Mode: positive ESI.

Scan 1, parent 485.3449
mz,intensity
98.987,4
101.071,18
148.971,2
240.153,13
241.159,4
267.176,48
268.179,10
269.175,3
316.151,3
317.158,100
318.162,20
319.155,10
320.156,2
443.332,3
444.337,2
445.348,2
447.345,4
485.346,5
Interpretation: C26H54NaO2S2+; most likely C26H54O2S2 as [M+Na]+. No structure assigned. (p = 0.80). RT 38.9 min.
Possible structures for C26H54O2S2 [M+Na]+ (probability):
- CCCCCCCCCCCCS(=O)CCS(=O)CCCCCCCCCCCC (in silico): 16%
- something else: 84%
Peak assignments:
- 267.176 C14H28NaOS+
- 317.158 C14H30NaO2S2+
- 485.346 precursor

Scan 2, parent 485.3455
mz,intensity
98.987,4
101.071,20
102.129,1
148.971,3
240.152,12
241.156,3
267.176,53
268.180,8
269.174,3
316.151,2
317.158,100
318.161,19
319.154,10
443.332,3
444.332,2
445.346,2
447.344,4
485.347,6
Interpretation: C26H54NaO2S2+; most likely C26H54O2S2 as [M+Na]+. No structure assigned. (p = 0.80). RT 38.8 min.
Possible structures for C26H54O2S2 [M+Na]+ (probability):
- CCCCCCCCCCCCS(=O)CCS(=O)CCCCCCCCCCCC (in silico): 16%
- something else: 84%
Peak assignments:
- 267.176 C14H28NaOS+
- 317.158 C14H30NaO2S2+
- 485.347 precursor

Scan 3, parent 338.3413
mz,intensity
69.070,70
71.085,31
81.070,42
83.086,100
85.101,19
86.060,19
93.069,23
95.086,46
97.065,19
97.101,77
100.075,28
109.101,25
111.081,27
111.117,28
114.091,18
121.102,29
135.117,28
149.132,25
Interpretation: C22H44NO+; most likely C22H43NO as [M+H]+. No structure assigned. Likely class: Fatty Acyls. (p = 0.95). RT 39.2 min.
Peak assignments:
- 69.070 C5H9+
- 71.085 C5H11+
- 81.070 C6H9+
- 83.086 C6H11+
- 85.101 C6H13+
- 86.060 C4H8NO+
- 93.069 C7H9+
- 95.086 C7H11+
- 97.065 C6H9O+
- 97.101 C7H13+
- 100.075 C5H10NO+
- 109.101 C8H13+
- 111.081 C7H11O+
- 111.117 C8H15+
- 114.091 C6H12NO+
- 121.102 C9H13+
- 135.117 C10H15+
- 149.132 C11H17+

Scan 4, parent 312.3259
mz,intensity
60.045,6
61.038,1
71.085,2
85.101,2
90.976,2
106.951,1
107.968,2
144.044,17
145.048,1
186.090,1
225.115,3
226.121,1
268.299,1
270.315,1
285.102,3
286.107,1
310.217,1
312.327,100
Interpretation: C20H42NO+; most likely C20H41NO as [M+H]+. No structure assigned. RT 38.8 min.

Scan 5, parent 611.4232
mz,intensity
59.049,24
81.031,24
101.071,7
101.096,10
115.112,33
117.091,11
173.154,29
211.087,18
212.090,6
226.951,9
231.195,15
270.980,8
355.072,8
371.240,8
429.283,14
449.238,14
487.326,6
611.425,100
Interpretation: Low-mass fragments fit 173.154 C10H21O2+, 115.112 C7H15O+, 101.071 C4H9N2O+, 59.049 C3H7O+. No formula scored well. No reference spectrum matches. RT 38.9 min.

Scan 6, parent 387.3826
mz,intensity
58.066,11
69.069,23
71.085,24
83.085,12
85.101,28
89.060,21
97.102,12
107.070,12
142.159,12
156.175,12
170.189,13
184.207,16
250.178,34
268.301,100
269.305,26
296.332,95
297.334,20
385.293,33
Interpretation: Composition C24H51O3+; not identified further. This scan alone may not settle the call. Some main peaks are unassigned, so the spectrum may be mixed. RT 39.2 min.

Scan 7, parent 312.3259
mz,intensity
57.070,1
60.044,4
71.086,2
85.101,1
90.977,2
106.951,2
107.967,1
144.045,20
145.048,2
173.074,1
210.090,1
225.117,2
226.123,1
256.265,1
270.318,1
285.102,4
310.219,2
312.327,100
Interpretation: C20H42NO+; most likely C20H41NO as [M+H]+. No structure assigned. RT 38.7 min.

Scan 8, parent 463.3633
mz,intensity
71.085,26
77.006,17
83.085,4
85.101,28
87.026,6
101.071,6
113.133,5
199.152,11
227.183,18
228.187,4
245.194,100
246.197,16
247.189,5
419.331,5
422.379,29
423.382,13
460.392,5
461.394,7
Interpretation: Low-mass fragments fit 101.071 C4H9N2O+, 85.101 C6H13+, 71.085 C5H11+. No formula scored well. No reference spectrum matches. RT 39.0 min.

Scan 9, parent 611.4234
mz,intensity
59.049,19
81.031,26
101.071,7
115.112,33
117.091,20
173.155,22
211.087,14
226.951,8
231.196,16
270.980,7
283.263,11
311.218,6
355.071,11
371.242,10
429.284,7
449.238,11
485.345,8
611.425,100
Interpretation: Low-mass fragments fit 173.155 C10H21O2+, 117.091 C6H13O2+, 115.112 C7H15O+, 101.071 C4H9N2O+, 59.049 C3H7O+. No formula scored well. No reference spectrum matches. RT 38.9 min.

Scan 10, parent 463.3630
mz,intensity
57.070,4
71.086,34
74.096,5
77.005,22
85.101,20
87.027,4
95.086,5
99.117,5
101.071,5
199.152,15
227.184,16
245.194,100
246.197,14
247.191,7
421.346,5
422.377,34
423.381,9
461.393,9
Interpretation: Low-mass fragments fit 101.071 C4H9N2O+, 85.101 C6H13+, 71.086 C5H11+. No formula scored well. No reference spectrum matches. RT 39.0 min.

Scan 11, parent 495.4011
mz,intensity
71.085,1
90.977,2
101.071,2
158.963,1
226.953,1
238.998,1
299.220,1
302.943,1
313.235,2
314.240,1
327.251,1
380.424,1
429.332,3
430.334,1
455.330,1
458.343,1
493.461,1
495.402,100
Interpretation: Low-mass fragments fit 101.071 C4H9N2O+, 71.085 C5H11+. No formula scored well. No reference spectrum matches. RT 39.1 min.

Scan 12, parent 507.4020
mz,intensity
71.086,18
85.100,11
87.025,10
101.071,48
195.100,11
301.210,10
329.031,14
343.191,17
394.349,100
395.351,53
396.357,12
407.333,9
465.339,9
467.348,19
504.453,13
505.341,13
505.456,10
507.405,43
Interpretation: Low-mass fragments fit 101.071 C4H9N2O+, 71.086 C5H11+. No formula scored well. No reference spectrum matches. RT 38.6 min.

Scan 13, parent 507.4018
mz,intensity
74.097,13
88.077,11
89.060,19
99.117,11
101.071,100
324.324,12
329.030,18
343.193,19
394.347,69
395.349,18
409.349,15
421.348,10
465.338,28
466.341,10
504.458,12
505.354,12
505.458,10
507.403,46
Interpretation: Low-mass fragments fit 101.071 C4H9N2O+, 99.117 C7H15+, 89.060 C4H9O2+, 74.097 C4H12N+. Possible markers: 89.060 (polyethylene glycol unit). No formula scored well. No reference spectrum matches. RT 38.5 min.

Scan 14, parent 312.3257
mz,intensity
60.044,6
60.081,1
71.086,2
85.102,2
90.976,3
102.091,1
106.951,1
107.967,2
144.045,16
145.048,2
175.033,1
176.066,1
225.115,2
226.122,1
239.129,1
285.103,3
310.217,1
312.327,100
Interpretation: C20H42NO+; most likely C20H41NO as [M+H]+. No structure assigned. RT 38.8 min.

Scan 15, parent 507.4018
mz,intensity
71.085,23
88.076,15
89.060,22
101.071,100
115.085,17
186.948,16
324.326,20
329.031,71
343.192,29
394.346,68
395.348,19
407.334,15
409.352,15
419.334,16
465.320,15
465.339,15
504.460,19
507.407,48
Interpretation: Low-mass fragments fit 101.071 C4H9N2O+, 89.060 C4H9O2+, 88.076 C4H10NO+, 71.085 C5H11+. Possible markers: 89.060 (polyethylene glycol unit). No formula scored well. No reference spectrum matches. RT 38.5 min.

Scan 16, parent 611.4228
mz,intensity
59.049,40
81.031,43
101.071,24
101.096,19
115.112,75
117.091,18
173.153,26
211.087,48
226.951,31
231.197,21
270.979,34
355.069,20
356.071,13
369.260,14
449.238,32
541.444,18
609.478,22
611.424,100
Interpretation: Low-mass fragments fit 117.091 C6H13O2+, 115.112 C7H15O+, 101.096 C6H13O+, 101.071 C4H9N2O+, 59.049 C3H7O+. No formula scored well. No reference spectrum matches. RT 38.8 min.

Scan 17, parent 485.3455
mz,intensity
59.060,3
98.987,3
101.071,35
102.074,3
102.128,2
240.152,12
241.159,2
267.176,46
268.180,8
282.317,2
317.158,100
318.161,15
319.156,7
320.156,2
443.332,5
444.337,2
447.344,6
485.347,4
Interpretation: C26H54NaO2S2+; most likely C26H54O2S2 as [M+Na]+. No structure assigned. (p = 0.80). RT 38.8 min.
Possible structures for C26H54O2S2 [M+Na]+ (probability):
- CCCCCCCCCCCCS(=O)CCS(=O)CCCCCCCCCCCC (in silico): 16%
- something else: 84%
Peak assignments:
- 267.176 C14H28NaOS+
- 317.158 C14H30NaO2S2+
- 485.347 precursor

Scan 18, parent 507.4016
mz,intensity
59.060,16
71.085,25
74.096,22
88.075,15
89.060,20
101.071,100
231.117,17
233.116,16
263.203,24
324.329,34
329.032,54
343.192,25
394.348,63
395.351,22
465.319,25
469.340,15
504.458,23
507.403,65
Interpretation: Low-mass fragments fit 101.071 C4H9N2O+, 89.060 C4H9O2+, 88.075 C4H10NO+, 74.096 C4H12N+, 71.085 C5H11+, 59.060 C2H7N2+. Possible markers: 89.060 (polyethylene glycol unit). No formula scored well. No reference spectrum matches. RT 38.5 min.

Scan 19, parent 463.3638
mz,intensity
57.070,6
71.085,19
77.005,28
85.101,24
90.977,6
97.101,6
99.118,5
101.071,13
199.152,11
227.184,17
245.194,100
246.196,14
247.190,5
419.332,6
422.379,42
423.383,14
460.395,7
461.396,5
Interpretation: C26H55O2S2+; most likely C26H54O2S2 as [M+H]+. No structure assigned. Another ion of the same compound would help confirm this. (p = 0.74). RT 38.9 min.
Peak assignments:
- 57.070 C4H9+
- 71.085 C5H11+
- 77.005 C2H5OS+
- 85.101 C6H13+
- 97.101 C7H13+
- 99.118 C7H15+
- 199.152 C12H23S+
- 227.184 C14H27S+
- 245.194 C14H29OS+

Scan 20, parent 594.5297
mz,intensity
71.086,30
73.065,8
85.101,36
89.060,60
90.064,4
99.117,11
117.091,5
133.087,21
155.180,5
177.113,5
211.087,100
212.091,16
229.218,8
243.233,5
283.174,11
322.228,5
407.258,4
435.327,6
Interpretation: C33H72NO7+; most likely C33H68O7 as [M+NH4]+. No structure assigned. Likely class: Organooxygen compounds. (p = 0.94). RT 38.7 min.
Possible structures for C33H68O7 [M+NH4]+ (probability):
- CCCCCCCCCCCOCCOCCOCCOCCOCCOCCOCCCCCCCCCC (in silico): 12%
- something else: 88%
Peak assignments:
- 71.086 C5H11+
- 73.065 C4H9O+
- 85.101 C6H13+
- 99.117 C7H15+
- 117.091 C6H13O2+
- 155.180 C11H23+
- 229.218 C14H29O2+
- 243.233 C15H31O2+
- 283.174 C12H27O7+

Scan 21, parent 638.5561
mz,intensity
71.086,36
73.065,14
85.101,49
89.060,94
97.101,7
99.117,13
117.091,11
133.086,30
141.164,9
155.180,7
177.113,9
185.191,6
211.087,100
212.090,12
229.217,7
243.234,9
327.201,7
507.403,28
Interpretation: C35H76NO8+; most likely C35H72O8 as [M+NH4]+. No structure assigned. Likely class: Organooxygen compounds. (p = 0.95). RT 38.5 min.
Possible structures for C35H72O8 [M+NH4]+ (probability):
- CCCCCCCCCCCOCCOCCOCCOCCOCCOCCOCCOCCCCCCCCCC (in silico): 13%
- something else: 87%
Peak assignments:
- 71.086 C5H11+
- 73.065 C4H9O+
- 85.101 C6H13+
- 97.101 C7H13+
- 99.117 C7H15+
- 117.091 C6H13O2+
- 141.164 C10H21+
- 155.180 C11H23+
- 185.191 C12H25O+
- 229.217 C14H29O2+
- 327.201 C14H31O8+

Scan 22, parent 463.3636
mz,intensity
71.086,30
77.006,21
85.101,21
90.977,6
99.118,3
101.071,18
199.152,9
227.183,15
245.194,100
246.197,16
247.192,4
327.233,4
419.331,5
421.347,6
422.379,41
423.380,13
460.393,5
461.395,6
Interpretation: C26H55O2S2+; most likely C26H54O2S2 as [M+H]+. No structure assigned. Another ion of the same compound would help confirm this. (p = 0.74). RT 38.9 min.
Peak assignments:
- 71.086 C5H11+
- 77.006 C2H5OS+
- 85.101 C6H13+
- 199.152 C12H23S+
- 227.183 C14H27S+
- 245.194 C14H29OS+

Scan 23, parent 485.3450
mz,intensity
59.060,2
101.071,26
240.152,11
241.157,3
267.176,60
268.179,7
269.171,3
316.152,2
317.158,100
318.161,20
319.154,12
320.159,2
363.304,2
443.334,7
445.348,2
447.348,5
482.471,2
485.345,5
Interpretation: C26H54NaO2S2+; most likely C26H54O2S2 as [M+Na]+. No structure assigned. (p = 0.80). RT 38.8 min.
Possible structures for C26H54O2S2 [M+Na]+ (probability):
- CCCCCCCCCCCCS(=O)CCS(=O)CCCCCCCCCCCC (in silico): 16%
- something else: 84%
Peak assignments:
- 267.176 C14H28NaOS+
- 317.158 C14H30NaO2S2+
- 485.345 precursor

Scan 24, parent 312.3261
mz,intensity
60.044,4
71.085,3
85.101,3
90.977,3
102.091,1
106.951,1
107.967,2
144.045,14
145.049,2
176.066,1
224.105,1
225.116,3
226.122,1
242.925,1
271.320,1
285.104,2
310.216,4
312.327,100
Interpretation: C20H42NO+; most likely C20H41NO as [M+H]+. No structure assigned. RT 38.8 min.

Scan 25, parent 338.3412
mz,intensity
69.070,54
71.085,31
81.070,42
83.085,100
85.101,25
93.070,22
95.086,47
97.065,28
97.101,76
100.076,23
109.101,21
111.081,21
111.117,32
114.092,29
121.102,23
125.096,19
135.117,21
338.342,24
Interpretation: C22H44NO+; most likely C22H43NO as [M+H]+. No structure assigned. Likely class: Fatty Acyls. (p = 0.95). RT 39.2 min.
Peak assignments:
- 69.070 C5H9+
- 71.085 C5H11+
- 81.070 C6H9+
- 83.085 C6H11+
- 85.101 C6H13+
- 93.070 C7H9+
- 95.086 C7H11+
- 97.065 C6H9O+
- 97.101 C7H13+
- 100.076 C5H10NO+
- 109.101 C8H13+
- 111.081 C7H11O+
- 111.117 C8H15+
- 114.092 C6H12NO+
- 121.102 C9H13+
- 125.096 C8H13O+
- 135.117 C10H15+
- 338.342 precursor

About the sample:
Organism: Pseudomonas fluorescens
Mass spectrometer: maXis
Preparation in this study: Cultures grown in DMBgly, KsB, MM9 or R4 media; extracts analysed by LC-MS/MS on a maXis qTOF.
Strain: Pf0-1 LK194 Gac+
Medium: DMBgly
Project: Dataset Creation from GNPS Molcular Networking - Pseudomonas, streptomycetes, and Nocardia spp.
